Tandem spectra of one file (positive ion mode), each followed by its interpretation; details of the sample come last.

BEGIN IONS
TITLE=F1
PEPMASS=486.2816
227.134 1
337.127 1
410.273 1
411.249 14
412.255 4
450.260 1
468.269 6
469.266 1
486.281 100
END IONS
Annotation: Ion C26H41NNaO6+, likely [M+Na]+ of C26H41NO6; structure open. Class: Steroids and steroid derivatives. Retention time: 4.5 min.
Peak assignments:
410.273 C26H36NO3+ loss of H5NaO3
411.249 C24H36NaO4+ loss of C2H5NO2
468.269 C26H39NNaO5+ loss of H2O
486.281 C26H41NNaO6+ precursor
Chance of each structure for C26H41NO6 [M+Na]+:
0.10 CC(CCC(=O)NCC(=O)O)C1CCC2C3C(O)CC4CC(=O)CCC4(C)C3CC(O)C12C (in silico)
0.90 none of these

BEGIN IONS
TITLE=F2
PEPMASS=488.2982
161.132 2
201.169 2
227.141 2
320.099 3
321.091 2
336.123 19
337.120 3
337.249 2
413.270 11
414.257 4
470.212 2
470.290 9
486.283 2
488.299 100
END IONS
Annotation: Tentative composition C26H43NNaO6+. Retention time: 4.6 min.

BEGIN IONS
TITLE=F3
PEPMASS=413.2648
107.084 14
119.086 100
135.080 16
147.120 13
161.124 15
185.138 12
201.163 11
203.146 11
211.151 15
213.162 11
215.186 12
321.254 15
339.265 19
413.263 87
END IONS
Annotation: Tentatively 7alpha-hydroxy-3-oxo-5beta-cholan-24-oate, CC(CCC(=O)O)C1CCC2C3C(O)CC4CC(=O)CCC4(C)C3CCC12C or a related isomer (C24H38O4, [M+Na]+). This scan alone may not settle the call. Retention time: 5.4 min.
Peak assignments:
119.086 C9H11+
135.080 C9H11O+
339.265 C22H36NaO+ loss of C2H2O3
413.263 C24H38NaO4+ precursor
Chance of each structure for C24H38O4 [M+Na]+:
0.19 7alpha-hydroxy-3-oxo-5beta-cholan-24-oate, CC(CCC(=O)O)C1CCC2C3C(O)CC4CC(=O)CCC4(C)C3CCC12C
0.12 CC(CCC(=O)O)C1CCC2C3CC(=O)C4CC(O)CCC4(C)C3CCC12C
0.10 Apocholic acid, CC(CCC(=O)O)C1CCC2=C3CCC4CC(O)CCC4(C)C3CC(O)C21C
0.05 3beta-Hydroxy-11-oxo-5beta-cholan-24-oic Acid, CC(CCC(=O)O)C1CCC2C3CCC4CC(O)CCC4(C)C3C(=O)CC12C
0.54 none of these

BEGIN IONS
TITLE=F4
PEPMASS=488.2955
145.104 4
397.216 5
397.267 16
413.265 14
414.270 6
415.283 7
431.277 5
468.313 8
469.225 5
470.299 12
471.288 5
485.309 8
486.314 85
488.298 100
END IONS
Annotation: Tentative composition C26H43NNaO6+. This scan alone may not settle the call. Retention time: 5.3 min.

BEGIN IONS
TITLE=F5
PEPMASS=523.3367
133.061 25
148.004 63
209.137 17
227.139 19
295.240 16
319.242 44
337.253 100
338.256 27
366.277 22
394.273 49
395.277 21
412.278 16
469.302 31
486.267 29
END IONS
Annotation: Composition C28H47N2O7+; not identified further. Class: Steroids and steroid derivatives. Retention time: 4.4 min.
Peak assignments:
133.061 C4H9N2O3+
209.137 C9H21O5+
227.139 C11H19N2O3+
366.277 C25H36NO+
394.273 C26H36NO2+

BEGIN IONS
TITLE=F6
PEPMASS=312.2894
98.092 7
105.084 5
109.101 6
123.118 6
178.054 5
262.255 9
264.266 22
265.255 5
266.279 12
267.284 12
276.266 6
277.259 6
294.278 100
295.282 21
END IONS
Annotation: Composition C19H38NO2+; not identified further. This scan alone may not settle the call. Retention time: 5.3 min.
Peak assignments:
109.101 C8H13+
123.118 C9H15+
262.255 C18H32N+ loss of CH6O2
265.255 C18H33O+ loss of CH5NO
276.266 C19H34N+ loss of 2 H2O
294.278 C19H36NO+ loss of H2O

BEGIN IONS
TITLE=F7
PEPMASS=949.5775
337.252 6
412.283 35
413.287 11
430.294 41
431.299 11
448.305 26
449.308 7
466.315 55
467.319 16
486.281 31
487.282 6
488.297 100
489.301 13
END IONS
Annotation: Tentative composition C52H82N2NaO12+. Another ion of the same compound would help confirm this. Retention time: 4.5 min.

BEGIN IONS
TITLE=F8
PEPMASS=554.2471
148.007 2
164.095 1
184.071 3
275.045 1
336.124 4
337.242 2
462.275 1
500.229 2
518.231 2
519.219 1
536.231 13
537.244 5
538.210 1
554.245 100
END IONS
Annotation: Tentative composition C29H36N3O8+. This scan alone may not settle the call. Retention time: 4.3 min.
Peak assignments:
184.071 C7H10N3O3+
336.124 C20H18NO4+
500.229 C27H34NO8+ loss of C2H2N2
518.231 C29H32N3O6+ loss of 2 H2O
554.245 C29H36N3O8+ precursor

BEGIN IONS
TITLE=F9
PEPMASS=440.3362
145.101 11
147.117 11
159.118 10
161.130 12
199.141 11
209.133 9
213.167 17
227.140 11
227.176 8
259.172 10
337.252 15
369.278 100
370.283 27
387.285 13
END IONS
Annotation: Likely Cholic Acid, Methyl Ester, COC(=O)CCC(C)C1CCC2C3C(O)CC4CC(O)CCC4(C)C3CC(O)C12C or a close isomer (C25H42O5, [M+NH4]+). Class: Steroids and steroid derivatives. Retention time: 5.7 min.
Peak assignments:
145.101 C11H13+
147.117 C11H15+
159.118 C12H15+
209.133 C16H17+
337.252 C24H33O+
369.278 C25H37O2+ loss of H9NO3
Chance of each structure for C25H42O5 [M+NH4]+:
0.08 Cholic Acid, Methyl Ester, COC(=O)CCC(C)C1CCC2C3C(O)CC4CC(O)CCC4(C)C3CC(O)C12C
0.06 COC(=O)CCC(C)C1CC(O)C2C3C(O)CC4CC(O)CCC4(C)C3CCC12C
0.86 none of these

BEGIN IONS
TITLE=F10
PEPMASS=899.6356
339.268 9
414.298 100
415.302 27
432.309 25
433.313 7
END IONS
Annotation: Composition C52H87N2O10+; not identified further. This scan alone may not settle the call. Retention time: 5.1 min.
Peak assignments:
432.309 C26H42NO4+

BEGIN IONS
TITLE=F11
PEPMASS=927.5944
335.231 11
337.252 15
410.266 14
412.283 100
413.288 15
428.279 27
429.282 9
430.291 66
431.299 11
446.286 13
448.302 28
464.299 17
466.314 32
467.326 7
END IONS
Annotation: Ion C52H83N2O12+, likely [2M+H]+ of C26H41NO6; structure open. Another ion of the same compound would help confirm this. Retention time: 4.5 min.
Peak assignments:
412.283 C26H38NO3+
428.279 C26H38NO4+

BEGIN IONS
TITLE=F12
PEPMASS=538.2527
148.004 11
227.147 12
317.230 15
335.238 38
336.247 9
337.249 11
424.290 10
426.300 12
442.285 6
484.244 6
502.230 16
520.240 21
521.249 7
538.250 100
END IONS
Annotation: Losses from the precursor: H2O to 520.240, 2 H2O to 502.230. Retention time: 4.8 min.

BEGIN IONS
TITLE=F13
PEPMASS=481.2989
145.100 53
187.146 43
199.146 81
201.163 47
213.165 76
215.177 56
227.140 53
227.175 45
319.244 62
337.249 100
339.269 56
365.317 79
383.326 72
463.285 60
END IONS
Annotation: Ion C27H45O5S+, likely [M+H-2H2O]+ of C27H48O7S; structure open. This scan alone may not settle the call. Retention time: 5.4 min.
Peak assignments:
145.100 C11H13+
187.146 C14H19+
199.146 C15H19+
201.163 C15H21+
215.177 C16H23+
337.249 C24H33O+
463.285 C27H43O4S+ loss of H2O

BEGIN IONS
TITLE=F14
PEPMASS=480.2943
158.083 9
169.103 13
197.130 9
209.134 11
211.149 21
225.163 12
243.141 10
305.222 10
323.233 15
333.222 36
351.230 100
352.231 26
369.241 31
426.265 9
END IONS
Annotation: Tentative composition C26H42NO7+. Retention time: 4.1 min.
Peak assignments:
158.083 C7H12NO3+
169.103 C13H13+
209.134 C16H17+
211.149 C16H19+
225.163 C17H21+
243.141 C16H19O2+
333.222 C24H29O+
351.230 C24H31O2+
369.241 C24H33O3+
426.265 C26H36NO4+ loss of 3 H2O
Chance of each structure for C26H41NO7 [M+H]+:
0.08 CC(CCC(=O)NCC(=O)O)C1CCC2C3C(O)CC4CC(O)CCC4(C)C3C(O)C(=O)C12C (in silico)
0.05 CC(C=CC(=O)NCC(=O)O)C1CCC2C3C(O)C(O)C4CC(O)CCC4(C)C3CC(O)C12C
0.87 none of these

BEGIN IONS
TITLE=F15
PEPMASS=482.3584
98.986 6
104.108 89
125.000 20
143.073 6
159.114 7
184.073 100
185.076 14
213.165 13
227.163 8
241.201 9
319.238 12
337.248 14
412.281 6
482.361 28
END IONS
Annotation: Ion C24H53NO6P+, likely [M+H]+ of C24H52NO6P; structure open. Class: Glycerophospholipids. This scan alone may not settle the call. Retention time: 6.0 min.
Peak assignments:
104.108 C5H14NO+
125.000 C2H6O4P+
184.073 C5H15NO4P+
213.165 C16H21+
227.163 C13H23O3+
319.238 C17H36O3P+
337.248 C17H38O4P+
412.281 C19H43NO6P+ loss of C5H10
482.361 C24H53NO6P+ precursor

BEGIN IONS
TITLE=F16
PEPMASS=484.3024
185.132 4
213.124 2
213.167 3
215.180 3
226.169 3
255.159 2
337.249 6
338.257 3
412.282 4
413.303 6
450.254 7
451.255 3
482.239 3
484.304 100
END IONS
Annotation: Tentative composition C26H46NO5S+. This scan alone may not settle the call. Retention time: 5.2 min.
Peak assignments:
185.132 C14H17+
213.167 C13H25S+
215.180 C16H23+
255.159 C14H23O4+
412.282 C26H38NO3+ loss of H8O2S
Chance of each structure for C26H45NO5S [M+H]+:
0.10 CC(CCC(=O)NCCS(=O)(=O)O)C1CCC2C3C(O)CC4CCCCC4(C)C3CCC12C
0.05 CC1CCC2(C)C(C1)CC(O)C1C3CCC(C(C)CCC(=O)NCCS(=O)(=O)O)C3CCC12
0.85 none of these

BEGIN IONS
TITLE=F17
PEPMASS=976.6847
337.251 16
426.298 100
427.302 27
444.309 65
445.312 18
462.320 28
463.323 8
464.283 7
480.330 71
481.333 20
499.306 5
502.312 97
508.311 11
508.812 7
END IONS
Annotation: Tentative composition C54H94N3O12+. Another ion of the same compound would help confirm this. Retention time: 4.8 min.

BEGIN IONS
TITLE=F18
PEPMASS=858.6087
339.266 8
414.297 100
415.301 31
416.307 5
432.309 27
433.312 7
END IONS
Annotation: Tentative composition C50H84NO10+. Another ion of the same compound would help confirm this. Retention time: 5.0 min.
Peak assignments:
339.266 C24H35O+
432.309 C26H42NO4+

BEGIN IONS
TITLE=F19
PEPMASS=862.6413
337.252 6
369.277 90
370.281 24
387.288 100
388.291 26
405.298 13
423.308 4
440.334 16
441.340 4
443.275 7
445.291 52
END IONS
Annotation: Tentative composition C50H88NO10+. Another ion of the same compound would help confirm this. Retention time: 5.6 min.
Peak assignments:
337.252 C24H33O+
369.277 C25H37O2+
387.288 C25H39O3+
405.298 C25H41O4+

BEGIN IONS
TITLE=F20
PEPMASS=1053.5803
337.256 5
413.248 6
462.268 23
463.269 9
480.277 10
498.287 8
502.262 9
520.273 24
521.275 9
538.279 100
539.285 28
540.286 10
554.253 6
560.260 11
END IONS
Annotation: Composition C52H90N2NaO14S2+; not identified further. Some main peaks are unassigned, so the spectrum may be mixed. Retention time: 4.3 min.

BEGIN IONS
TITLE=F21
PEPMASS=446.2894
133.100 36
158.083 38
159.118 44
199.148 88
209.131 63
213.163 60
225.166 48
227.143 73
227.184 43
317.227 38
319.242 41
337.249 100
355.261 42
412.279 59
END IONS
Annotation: Ion C26H40NO5+, likely [M+H-2H2O]+ of C26H43NO7; structure open. Retention time: 4.9 min.
Peak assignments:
133.100 C10H13+
158.083 C7H12NO3+
159.118 C12H15+
199.148 C15H19+
209.131 C16H17+
213.163 C16H21+
227.143 C16H19O+
317.227 C24H29+
319.242 C24H31+
337.249 C24H33O+
355.261 C24H35O2+ loss of C2H5NO3

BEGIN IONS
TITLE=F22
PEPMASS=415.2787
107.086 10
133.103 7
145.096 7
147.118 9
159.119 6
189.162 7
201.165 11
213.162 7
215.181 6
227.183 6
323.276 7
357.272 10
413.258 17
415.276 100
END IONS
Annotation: Low-mass fragments fit 145.096 C6H13N2O2+. Retention time: 5.7 min.

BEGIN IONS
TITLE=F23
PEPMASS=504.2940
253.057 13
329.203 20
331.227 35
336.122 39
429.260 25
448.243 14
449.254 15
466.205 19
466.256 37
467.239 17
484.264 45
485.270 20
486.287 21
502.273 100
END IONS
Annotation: Losses from the precursor: H2O to 486.287, C2H5NO2 to 429.260. Retention time: 4.1 min.

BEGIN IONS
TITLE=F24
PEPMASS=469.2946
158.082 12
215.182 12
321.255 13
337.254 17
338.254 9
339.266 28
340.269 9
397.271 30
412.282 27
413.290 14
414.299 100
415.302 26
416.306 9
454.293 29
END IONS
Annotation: Tentative composition C27H42NaO5+. Another ion of the same compound would help confirm this. Some main peaks are unassigned, so the spectrum may be mixed. Retention time: 5.1 min.

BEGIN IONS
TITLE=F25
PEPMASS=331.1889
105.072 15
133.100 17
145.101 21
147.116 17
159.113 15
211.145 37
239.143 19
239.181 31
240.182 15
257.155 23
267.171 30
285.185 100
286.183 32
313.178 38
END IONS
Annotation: Ion C20H27O4+, likely [M+H]+ of C20H26O4; structure open. Retention time: 4.9 min.
Peak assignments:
105.072 C8H9+
133.100 C10H13+
145.101 C11H13+
147.116 C11H15+
239.143 C17H19O+ loss of C3H8O3
239.181 C18H23+ loss of C2H4O4
257.155 C17H21O2+ loss of C3H6O2
285.185 C19H25O2+ loss of CH2O2
313.178 C20H25O3+ loss of H2O

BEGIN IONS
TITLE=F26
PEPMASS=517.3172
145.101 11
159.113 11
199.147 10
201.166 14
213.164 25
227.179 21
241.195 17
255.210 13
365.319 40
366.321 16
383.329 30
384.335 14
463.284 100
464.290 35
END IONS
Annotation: Ion C27H49O7S+, likely [M+H]+ of C27H48O7S; structure open. Class: Steroids and steroid derivatives. Retention time: 5.4 min.
Peak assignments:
145.101 C11H13+
199.147 C15H19+
201.166 C12H25S+
213.164 C16H21+
227.179 C17H23+
241.195 C18H25+
255.210 C19H27+
463.284 C27H43O4S+ loss of 3 H2O
Chance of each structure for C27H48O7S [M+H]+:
0.13 CC(CCCC(C)C1CCC2C3C(O)CC4CC(O)CCC4(C)C3CC(O)C12C)COS(=O)(=O)O (in silico)
0.87 none of these

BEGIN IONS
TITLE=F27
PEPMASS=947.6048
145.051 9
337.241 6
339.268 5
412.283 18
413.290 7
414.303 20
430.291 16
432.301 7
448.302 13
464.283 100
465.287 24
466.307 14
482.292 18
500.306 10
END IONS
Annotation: Tentative composition C52H87N2O11S+. Retention time: 4.8 min.
Peak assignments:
145.051 C6H9O4+
412.283 C26H38NO3+
Chance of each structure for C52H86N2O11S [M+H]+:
0.47 CC(CCC(=O)NCCS(=O)(=O)O)C1CCC2C3C(O)CC4CC(OC(=O)CNC(=O)CCC(C)C5CCC6C7C(O)CC8CC(O)CCC8(C)C7CC(O)C56C)CCC4(C)C3CCC12C
0.53 none of these

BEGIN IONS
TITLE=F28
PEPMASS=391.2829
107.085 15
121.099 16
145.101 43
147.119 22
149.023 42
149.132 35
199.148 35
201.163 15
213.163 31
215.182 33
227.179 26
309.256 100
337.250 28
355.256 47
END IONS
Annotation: [M+H]+ of C24H38O4, probably 12-Ketolithocholic acid, CC(CCC(=O)O)C1CCC2C3CCC4CC(O)CCC4(C)C3CC(=O)C12C. Class: Steroids and steroid derivatives. Retention time: 5.4 min.
Peak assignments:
107.085 C8H11+
145.101 C11H13+
147.119 C11H15+
149.023 C8H5O3+
149.132 C11H17+
199.148 C15H19+
201.163 C15H21+
213.163 C16H21+
215.182 C16H23+
227.179 C17H23+
309.256 C23H33+ loss of CH6O4
337.250 C24H33O+ loss of 3 H2O
Chance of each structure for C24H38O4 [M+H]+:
0.73 12-Ketolithocholic acid, CC(CCC(=O)O)C1CCC2C3CCC4CC(O)CCC4(C)C3CC(=O)C12C
0.09 7beta-Hydroxy-12-oxo-5beta-cholan-24-oic Acid, CC(CCC(=O)O)C1CCC2C3C(O)CC4CCCCC4(C)C3CC(=O)C12C
0.03 3a,7k-chenodeoxy-cholic-acid, CC(CCC(=O)O)C1CCC2C3C(=O)CC4CC(O)CCC4(C)C3CCC12C
0.15 none of these

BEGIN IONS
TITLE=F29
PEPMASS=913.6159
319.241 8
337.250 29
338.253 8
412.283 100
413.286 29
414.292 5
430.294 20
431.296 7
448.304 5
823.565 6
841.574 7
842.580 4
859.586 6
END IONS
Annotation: [M+H]+ of C52H84N2O11; best candidate, uncertain: CC(CCC(=O)NCC(=O)OC1CCC2(C)C(C1)CC(O)C1C2CC(O)C2(C)C(C(C)CCC(=O)NCC(=O)O)CCC12)C1CCC2C3C(O)CC4CC(O)CCC4(C)C3CC(O)C12C. Retention time: 5.9 min.
Peak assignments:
412.283 C26H38NO3+
430.294 C26H40NO4+
842.580 C49H80NO10+ loss of C3H5NO
859.586 C52H79N2O8+ loss of 3 H2O
Chance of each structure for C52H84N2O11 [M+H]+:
0.62 CC(CCC(=O)NCC(=O)OC1CCC2(C)C(C1)CC(O)C1C2CC(O)C2(C)C(C(C)CCC(=O)NCC(=O)O)CCC12)C1CCC2C3C(O)CC4CC(O)CCC4(C)C3CC(O)C12C
0.38 none of these

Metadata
Source given for the study: animalia
Acquired on: maXis
Preparation in this study: Bile extracts, positive mode LC-MS/MS on a Bruker maXis instrument.
Method: positive mode LC-MS/MS, maXis
Material: bile
Title: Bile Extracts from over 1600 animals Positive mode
